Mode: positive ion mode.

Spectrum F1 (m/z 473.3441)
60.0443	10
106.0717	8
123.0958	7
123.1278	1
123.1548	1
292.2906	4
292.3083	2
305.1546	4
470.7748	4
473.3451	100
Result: Ion formula probably C24H50NaO7+. This scan alone may not settle the call. Eluted at 8.6 min.

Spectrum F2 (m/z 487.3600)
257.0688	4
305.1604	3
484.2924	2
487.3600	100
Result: Ion formula probably C25H52NaO7+. This scan alone may not settle the call. Eluted at 8.6 min.

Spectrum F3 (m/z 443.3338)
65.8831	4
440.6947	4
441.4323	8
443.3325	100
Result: Ion formula probably C23H48NaO6+. This scan alone may not settle the call. Eluted at 8.6 min.

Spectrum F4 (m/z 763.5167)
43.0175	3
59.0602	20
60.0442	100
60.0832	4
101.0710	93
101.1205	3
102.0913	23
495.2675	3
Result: Fragments with one fitting formula: 101.0710 C4H9N2O+, 60.0442 C2H6NO+, 59.0602 C2H7N2+. Eluted at 8.7 min.

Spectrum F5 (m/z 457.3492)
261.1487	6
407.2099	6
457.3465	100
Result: Ion formula probably C24H50NaO6+. This scan alone may not settle the call. Eluted at 8.8 min.

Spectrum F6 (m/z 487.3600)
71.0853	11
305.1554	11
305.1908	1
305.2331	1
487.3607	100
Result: Ion formula probably C25H52NaO7+. This scan alone may not settle the call. Eluted at 9.0 min.
Chance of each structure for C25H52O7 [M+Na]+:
- CCCCCCCCCCCCCOCCOCCOCCOCCOCCOCCO: 0.35
- CC(C)CCCCCCCCCCOCCOCCOCCOCCOCCOCCO: 0.04
- other: 0.61
Annotated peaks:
- 71.0853: C5H11+
- 305.1554: C12H26NaO7+
- 305.2331: C16H33O5+
- 487.3607: C25H52NaO7+ (precursor)

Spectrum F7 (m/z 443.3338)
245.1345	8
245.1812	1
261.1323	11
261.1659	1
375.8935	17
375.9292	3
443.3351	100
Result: Ion formula C23H48NaO6+; adduct and structure open. This scan alone may not settle the call. Eluted at 9.1 min.

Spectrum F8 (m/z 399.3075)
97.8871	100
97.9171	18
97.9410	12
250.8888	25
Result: Ion formula probably C21H44NaO5+. This scan alone may not settle the call. Much of the strong signal is not assigned to this ion. Eluted at 9.1 min.

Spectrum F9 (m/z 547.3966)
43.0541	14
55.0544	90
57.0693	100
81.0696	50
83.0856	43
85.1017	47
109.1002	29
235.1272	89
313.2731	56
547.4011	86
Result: Tentative formulas, best first: C28H55N2O8+ 0.15. Fragments with one fitting formula: 109.1002 C8H13+, 85.1017 C6H13+, 83.0856 C6H11+, 81.0696 C6H9+, 57.0693 C4H9+, 55.0544 C4H7+, 43.0541 C3H7+. Eluted at 9.2 min.

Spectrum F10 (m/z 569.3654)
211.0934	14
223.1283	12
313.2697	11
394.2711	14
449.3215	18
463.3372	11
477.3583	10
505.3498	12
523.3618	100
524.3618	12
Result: Losses from the precursor: CH2O2 + H2O to 505.3498. Eluted at 9.2 min.

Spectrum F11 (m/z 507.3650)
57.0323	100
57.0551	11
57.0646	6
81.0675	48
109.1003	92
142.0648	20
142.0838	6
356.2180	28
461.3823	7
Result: Fragments with one fitting formula: 142.0648 C10H8N+, 109.1003 C8H13+, 57.0323 C3H5O+. Eluted at 9.2 min.

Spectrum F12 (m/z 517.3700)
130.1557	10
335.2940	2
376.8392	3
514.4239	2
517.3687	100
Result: Ion formula probably C26H54NaO8+. This ion alone may not settle the call. Eluted at 9.4 min.

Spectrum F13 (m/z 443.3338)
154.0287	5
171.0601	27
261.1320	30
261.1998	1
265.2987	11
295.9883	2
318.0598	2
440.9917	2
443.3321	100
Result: Ion formula probably C23H48NaO6+. This scan alone may not settle the call. Eluted at 9.6 min.

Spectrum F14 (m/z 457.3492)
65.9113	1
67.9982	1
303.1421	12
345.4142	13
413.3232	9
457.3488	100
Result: Ion formula probably C24H50NaO6+. This scan alone may not settle the call. Eluted at 9.7 min.

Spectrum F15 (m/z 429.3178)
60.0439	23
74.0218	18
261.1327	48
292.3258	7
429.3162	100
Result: Ion formula C22H46NaO6+; adduct and structure open. This scan alone may not settle the call. Eluted at 9.7 min.

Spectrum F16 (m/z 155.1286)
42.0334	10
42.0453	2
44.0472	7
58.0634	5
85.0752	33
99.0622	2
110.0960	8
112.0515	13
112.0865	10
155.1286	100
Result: Ion C7H15N4+, likely [M+H]+ of C7H14N4; structure open. Eluted at 9.8 min.
Chance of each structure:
- 1,3,6,8-tetrazatricyclo[4.3.1.13,8]undecane, C1CN2CN3CN1CN(C2)C3 as [M+H]+: 0.12
- 2-methyl-1,3,5,7-tetrazatricyclo[3.3.1.13,7]decane, CC1N2CN3CN(C2)CN1C3 as [M+H]+: 0.12
- 1-methyl-3,5,7-triaza-1-azoniatricyclo[3.3.1.13,7]decane, C[N+]12CN3CN(CN(C3)C1)C2 as [M]+: 0.05
- CN1CN2CC(=N)CN(C1)C2 as [M+H]+ (in silico): 0.03
- other: 0.68
Annotated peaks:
- 42.0334: C2H4N+
- 85.0752: C4H9N2+
- 112.0865: C5H10N3+
- 155.1286: C7H15N4+ (precursor)

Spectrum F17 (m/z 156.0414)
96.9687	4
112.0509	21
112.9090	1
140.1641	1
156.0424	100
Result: Ion formula C3H11NO4P+; adduct and structure open. This scan alone may not settle the call. Eluted at 9.8 min.
Annotated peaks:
- 96.9687: H2O4P+
- 156.0424: C3H11NO4P+ (precursor)

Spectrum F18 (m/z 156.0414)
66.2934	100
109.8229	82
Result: Ion formula probably C3H11NO4P+. This scan alone may not settle the call. Much of the strong signal is not assigned to this ion. Eluted at 9.8 min.

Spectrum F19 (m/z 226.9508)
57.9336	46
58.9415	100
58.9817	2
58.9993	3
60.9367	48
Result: Reads as salt cluster ion (C3HO4F3Na3+). This scan alone may not settle the call. Eluted at 9.8 min.

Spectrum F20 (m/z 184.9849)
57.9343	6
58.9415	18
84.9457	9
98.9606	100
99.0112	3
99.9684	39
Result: Reads as inorganic or metal-containing ion. Eluted at 9.9 min.

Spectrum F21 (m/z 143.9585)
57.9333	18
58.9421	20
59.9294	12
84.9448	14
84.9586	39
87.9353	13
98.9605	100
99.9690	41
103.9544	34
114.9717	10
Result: Reads as inorganic or metal-containing ion. Eluted at 9.9 min.

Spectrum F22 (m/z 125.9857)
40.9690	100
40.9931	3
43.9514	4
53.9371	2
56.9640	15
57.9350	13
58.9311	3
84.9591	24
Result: Reads as inorganic or metal-containing ion. Eluted at 10.0 min.

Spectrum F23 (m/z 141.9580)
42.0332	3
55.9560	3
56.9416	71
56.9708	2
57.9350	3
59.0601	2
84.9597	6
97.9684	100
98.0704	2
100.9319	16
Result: Reads as inorganic or metal-containing ion. Eluted at 10.0 min.

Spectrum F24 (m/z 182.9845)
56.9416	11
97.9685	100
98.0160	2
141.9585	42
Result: Reads as iron adduct ion (FeC5H7N2O2+). Eluted at 10.0 min.

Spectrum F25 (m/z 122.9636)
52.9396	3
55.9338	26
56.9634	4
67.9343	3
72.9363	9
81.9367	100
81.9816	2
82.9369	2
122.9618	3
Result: Reads as inorganic or metal-containing ion. Eluted at 10.0 min.

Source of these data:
Sample origin: Thapsia garganica
Preparation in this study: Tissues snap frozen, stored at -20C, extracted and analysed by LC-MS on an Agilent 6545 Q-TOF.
Dataset: Thapsia Chemical Defense
Keywords: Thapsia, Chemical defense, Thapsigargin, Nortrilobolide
